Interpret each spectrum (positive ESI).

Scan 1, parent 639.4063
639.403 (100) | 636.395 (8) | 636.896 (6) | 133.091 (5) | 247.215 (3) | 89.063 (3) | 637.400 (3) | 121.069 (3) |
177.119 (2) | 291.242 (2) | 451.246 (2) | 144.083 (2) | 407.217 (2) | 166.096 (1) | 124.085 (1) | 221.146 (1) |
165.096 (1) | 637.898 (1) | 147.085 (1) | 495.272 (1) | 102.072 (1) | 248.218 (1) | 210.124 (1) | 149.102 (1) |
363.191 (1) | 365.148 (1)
Ion formula probably C33H60NaO10+. This scan alone may not settle the call. Retention time: 7.0 min.

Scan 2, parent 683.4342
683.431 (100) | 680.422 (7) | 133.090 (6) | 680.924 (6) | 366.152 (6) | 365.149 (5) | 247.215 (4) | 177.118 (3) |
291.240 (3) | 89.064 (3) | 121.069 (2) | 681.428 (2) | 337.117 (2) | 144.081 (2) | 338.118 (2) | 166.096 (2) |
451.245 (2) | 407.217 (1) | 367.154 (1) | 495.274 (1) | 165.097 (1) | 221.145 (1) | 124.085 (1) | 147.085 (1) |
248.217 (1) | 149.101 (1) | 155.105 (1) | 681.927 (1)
Ion formula probably C35H64NaO11+. This scan alone may not settle the call. Retention time: 7.0 min.

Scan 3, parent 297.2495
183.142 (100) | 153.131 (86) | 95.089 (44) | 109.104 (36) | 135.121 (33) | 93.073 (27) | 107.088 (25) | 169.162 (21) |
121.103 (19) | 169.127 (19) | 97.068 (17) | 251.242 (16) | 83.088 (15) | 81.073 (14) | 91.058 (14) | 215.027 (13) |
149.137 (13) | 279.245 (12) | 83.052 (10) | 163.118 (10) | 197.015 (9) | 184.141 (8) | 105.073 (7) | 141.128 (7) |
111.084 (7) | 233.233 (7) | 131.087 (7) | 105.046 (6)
Losses from the precursor: CH2O2 to 251.242. Formula: undetermined. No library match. Retention time: 7.1 min.

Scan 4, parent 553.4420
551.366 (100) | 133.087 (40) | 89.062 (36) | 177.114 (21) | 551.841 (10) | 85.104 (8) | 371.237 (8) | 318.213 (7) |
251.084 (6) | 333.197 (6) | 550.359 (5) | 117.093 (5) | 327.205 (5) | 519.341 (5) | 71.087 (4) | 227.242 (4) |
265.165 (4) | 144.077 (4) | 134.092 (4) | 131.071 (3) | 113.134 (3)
Ion formula probably C28H61N2O8+. Another ion of the same compound would help confirm this. Some main peaks are unassigned, so the spectrum may be mixed. Retention time: 7.3 min.

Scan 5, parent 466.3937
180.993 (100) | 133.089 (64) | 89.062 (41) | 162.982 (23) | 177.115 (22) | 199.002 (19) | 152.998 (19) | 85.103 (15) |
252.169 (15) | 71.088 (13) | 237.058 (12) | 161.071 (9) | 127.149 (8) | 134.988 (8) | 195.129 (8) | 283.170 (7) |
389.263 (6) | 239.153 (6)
By mass alone: 127.149 C9H19+, 85.103 C6H13+. Formula: undetermined. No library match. Retention time: 7.5 min.

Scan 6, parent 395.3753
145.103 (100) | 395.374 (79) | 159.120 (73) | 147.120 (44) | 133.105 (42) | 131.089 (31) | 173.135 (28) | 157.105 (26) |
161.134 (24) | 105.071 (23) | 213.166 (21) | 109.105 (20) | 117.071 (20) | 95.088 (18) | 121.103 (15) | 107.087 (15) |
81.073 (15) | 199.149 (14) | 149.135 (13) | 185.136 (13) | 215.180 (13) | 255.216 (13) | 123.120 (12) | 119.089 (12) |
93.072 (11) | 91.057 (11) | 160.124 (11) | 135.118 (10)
By mass alone: 135.118 C10H15+, 121.103 C9H13+, 107.087 C8H11+. Formula: undetermined. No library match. Retention time: 7.9 min.

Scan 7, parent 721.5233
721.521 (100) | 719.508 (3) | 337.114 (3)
The ion is C40H74NaO9+. Another ion of the same compound would help confirm this. Retention time: 7.9 min.

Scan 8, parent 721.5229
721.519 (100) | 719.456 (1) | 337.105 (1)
The ion is C40H74NaO9+. Another ion of the same compound would help confirm this. Retention time: 8.0 min.

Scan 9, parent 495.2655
495.265 (100) = precursor | 439.201 (37) = C26H32O4P+ | 493.338 (25) | 440.203 (13) | 383.141 (10) = C22H24O4P+ | 441.223 (6) = C26H34O4P+ | 133.087 (6) | 261.113 (5)
[M+H]+ of C30H39O4P; best candidate, uncertain: tris(4-tert-butylphenyl) phosphate, CC(C)(C)c1ccc(OP(=O)(Oc2ccc(C(C)(C)C)cc2)Oc2ccc(C(C)(C)C)cc2)cc1. This scan alone may not settle the call. Estimated probability 0.58. Retention time: 8.0 min.
Possible structures for C30H39O4P [M+H]+ (probability): tris(4-tert-butylphenyl) phosphate, CC(C)(C)c1ccc(OP(=O)(Oc2ccc(C(C)(C)C)cc2)Oc2ccc(C(C)(C)C)cc2)cc1, p=0.58; Tris(tert-butylphenyl) phosphate, CC(C)(C)c1ccccc1OP(=O)(Oc1ccccc1C(C)(C)C)Oc1ccccc1C(C)(C)C, p=0.03; tris(3-tert-butylphenyl) phosphate, CC(C)(C)c1cccc(OP(=O)(Oc2cccc(C(C)(C)C)c2)Oc2cccc(C(C)(C)C)c2)c1, p=0.03; none of these, p=0.36

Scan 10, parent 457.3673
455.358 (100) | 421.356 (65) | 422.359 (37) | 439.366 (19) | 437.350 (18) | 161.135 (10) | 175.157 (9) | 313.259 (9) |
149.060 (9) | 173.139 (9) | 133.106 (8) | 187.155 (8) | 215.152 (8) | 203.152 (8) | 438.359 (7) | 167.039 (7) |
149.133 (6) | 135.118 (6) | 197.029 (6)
By mass alone: 149.133 C11H17+, 135.118 C10H15+. Formula: undetermined. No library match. Retention time: 8.0 min.

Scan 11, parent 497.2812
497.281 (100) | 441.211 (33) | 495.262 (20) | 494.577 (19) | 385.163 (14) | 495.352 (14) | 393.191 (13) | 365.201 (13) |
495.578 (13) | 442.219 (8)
The ion is C28H43NaO4P+. Another ion of the same compound would help confirm this. Retention time: 8.1 min.

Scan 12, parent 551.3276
551.329 (100) = precursor | 477.252 (10) = C29H34FN2O3+ | 495.267 (7) = C29H36FN2O4+ | 549.309 (7) | 449.264 (7) | 451.274 (6) | 493.252 (2) = C29H34FN2O4+ | 450.261 (2) |
452.283 (2) = C28H38NO4+ | 421.193 (2) = C25H26FN2O3+ | 478.251 (2)
Likely formula C33H43FN2O4 ([M+H]+, ion C33H44FN2O4+). This scan alone may not settle the call. Estimated probability 0.71. Retention time: 8.4 min.
Possible structures for C33H43FN2O4 [M+H]+ (probability): Cc1nc2c(cc(C3CCC(C)(C)CC3)n2C)c(-c2cc(F)c3c(c2C)CCCO3)c1C(OC(C)(C)C)C(=O)O, p=0.27; none of these, p=0.73

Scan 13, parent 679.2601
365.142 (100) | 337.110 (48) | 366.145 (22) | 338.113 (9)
Ranked ion formulas (unconfirmed): C33H43O15+ (84% of fragment height). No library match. Retention time: 8.5 min.

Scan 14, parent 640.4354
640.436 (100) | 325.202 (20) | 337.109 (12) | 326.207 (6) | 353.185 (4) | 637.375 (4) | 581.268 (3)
Ranked ion formulas (unconfirmed): C35H63NO7P+ (77% of fragment height). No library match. Retention time: 8.7 min.

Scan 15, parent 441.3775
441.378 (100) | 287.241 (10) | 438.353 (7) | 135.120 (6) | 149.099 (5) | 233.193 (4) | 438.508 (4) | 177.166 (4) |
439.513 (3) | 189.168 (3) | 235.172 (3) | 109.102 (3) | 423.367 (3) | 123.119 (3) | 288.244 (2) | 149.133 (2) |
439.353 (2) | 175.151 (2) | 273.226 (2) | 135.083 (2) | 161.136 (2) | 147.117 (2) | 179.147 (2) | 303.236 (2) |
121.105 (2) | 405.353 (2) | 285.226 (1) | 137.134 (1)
Ion formula probably C30H49O2+. This scan alone may not settle the call. Retention time: 8.9 min.

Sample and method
Sample origin: Homo sapiens
Acquired on: maXis
Preparation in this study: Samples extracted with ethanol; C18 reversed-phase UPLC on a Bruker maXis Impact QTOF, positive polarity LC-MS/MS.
Material: skin swab
Method: C18 RP-UPLC maXis Impact positive mode
Clinical group: healthy late preterm infant
Keywords: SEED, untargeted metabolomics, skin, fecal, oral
